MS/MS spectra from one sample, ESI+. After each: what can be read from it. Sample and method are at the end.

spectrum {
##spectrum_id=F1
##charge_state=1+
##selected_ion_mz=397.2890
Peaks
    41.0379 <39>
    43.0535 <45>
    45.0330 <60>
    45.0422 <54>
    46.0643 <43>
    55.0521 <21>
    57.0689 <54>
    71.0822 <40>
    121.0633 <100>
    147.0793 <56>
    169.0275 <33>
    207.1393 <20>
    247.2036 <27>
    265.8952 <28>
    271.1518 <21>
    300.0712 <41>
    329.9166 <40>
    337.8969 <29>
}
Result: By mass alone: 57.0689 C4H9+, 55.0521 C4H7+, 46.0643 C2H8N+, 45.0330 C2H5O+, 43.0535 C3H7+, 41.0379 C3H5+. It comes off at 27.5 min. Energy setting: 20.

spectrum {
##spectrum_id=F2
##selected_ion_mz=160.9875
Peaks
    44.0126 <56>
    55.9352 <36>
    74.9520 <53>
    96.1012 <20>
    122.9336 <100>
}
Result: Reads as inorganic or metal-containing ion. It comes off at 27.6 min. Energy setting: 20.

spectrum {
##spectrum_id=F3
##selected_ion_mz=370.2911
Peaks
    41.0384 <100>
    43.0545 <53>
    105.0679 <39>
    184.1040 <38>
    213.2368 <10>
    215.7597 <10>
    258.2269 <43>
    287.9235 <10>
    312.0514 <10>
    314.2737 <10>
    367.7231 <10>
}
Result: By mass alone: 43.0545 C3H7+, 41.0384 C3H5+. It comes off at 27.6 min. Energy setting: 20.

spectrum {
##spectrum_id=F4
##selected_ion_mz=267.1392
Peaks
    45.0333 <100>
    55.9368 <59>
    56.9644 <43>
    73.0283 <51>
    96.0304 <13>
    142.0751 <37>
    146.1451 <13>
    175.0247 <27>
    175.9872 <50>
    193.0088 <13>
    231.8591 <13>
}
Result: By mass alone: 73.0283 C3H5O2+, 45.0333 C2H5O+. The spectrum may be mixed. It comes off at 27.7 min. Energy setting: 20.

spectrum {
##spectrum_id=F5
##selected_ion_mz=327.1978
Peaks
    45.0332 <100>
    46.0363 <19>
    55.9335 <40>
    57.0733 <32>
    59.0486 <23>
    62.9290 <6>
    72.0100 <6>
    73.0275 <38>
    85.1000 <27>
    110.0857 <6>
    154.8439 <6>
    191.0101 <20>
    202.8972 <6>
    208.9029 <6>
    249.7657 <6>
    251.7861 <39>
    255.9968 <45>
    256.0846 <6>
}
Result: By mass alone: 85.1000 C6H13+, 73.0275 C3H5O2+, 59.0486 C3H7O+, 45.0332 C2H5O+. It comes off at 27.7 min. Energy setting: 20.

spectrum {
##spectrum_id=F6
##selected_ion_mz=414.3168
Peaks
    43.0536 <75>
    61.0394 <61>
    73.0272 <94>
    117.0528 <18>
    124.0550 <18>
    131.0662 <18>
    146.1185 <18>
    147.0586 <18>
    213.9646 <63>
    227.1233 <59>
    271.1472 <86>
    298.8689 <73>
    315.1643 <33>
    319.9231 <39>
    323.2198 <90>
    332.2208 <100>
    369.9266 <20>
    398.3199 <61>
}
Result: By mass alone: 146.1185 C7H16NO2+, 117.0528 C5H9O3+, 73.0272 C3H5O2+, 43.0536 C3H7+. It comes off at 27.8 min. Energy setting: 20.

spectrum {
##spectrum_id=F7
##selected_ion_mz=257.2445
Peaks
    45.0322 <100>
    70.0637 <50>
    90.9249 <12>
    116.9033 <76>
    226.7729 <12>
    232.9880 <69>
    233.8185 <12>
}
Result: By mass alone: 45.0322 C2H5O+. It comes off at 27.8 min. Energy setting: 20.

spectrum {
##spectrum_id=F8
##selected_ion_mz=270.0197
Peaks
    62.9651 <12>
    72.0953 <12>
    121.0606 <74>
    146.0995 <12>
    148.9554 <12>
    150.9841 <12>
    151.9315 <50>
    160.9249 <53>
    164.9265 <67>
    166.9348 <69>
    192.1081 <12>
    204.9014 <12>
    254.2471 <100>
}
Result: Reads as inorganic or metal-containing ion. It comes off at 27.8 min. Energy setting: 20.

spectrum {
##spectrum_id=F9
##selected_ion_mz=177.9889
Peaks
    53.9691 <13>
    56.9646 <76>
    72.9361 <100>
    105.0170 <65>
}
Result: Reads as inorganic or metal-containing ion. It comes off at 27.8 min. Energy setting: 20.

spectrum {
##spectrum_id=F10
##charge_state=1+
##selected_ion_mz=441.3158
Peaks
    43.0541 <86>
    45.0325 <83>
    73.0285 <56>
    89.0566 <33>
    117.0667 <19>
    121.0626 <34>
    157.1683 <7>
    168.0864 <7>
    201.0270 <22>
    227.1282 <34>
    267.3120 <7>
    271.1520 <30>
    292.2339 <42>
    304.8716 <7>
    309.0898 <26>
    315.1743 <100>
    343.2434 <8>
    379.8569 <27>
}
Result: By mass alone: 157.1683 C9H21N2+, 73.0285 C3H5O2+, 45.0325 C2H5O+, 43.0541 C3H7+. It comes off at 27.8 min. Energy setting: 20.

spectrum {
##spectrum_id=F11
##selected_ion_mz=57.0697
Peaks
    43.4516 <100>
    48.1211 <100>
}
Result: Ion formula probably C4H9+. Possibly formed in the source. Some main peaks are unassigned, so the spectrum may be mixed. It comes off at 27.8 min. Energy setting: 20.

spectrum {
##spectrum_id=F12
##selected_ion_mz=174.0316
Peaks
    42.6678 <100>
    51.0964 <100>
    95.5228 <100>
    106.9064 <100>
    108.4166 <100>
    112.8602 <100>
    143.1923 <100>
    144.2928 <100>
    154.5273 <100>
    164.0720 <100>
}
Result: Ion formula probably C5H8N3O2S+. Some main peaks are unassigned, so the spectrum may be mixed. It comes off at 27.8 min. Energy setting: 20.

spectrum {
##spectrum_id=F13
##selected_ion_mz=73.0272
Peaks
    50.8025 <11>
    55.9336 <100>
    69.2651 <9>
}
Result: Ion formula probably C3H5O2+. Possibly formed in the source. Some main peaks are unassigned, so the spectrum may be mixed. It comes off at 27.8 min. Energy setting: 20.

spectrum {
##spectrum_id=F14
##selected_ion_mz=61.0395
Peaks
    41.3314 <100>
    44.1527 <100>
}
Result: Ion formula CH5N2O+; adduct and structure open. A better scan would help confirm this. Some main peaks are unassigned, so the spectrum may be mixed. It comes off at 27.9 min. Energy setting: 20.

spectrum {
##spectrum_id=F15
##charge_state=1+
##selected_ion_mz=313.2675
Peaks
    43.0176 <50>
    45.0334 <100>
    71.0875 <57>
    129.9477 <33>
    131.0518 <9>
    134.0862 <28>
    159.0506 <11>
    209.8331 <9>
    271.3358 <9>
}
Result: By mass alone: 45.0334 C2H5O+, 43.0176 C2H3O+. It comes off at 27.9 min. Energy setting: 20.

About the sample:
Organism or sample type: Homo sapiens
Acquired on: Bruker TIMS tof MS
This injection: extract: FASP filtrate; material: urine; sample source: Urine; factor: Metabolite peak Area; chromatography: Reversed phase; Bruker Intensity Solo 1.8 C18-2 (2.1 × 100 mm 1.8 μm 90 Å)
Study: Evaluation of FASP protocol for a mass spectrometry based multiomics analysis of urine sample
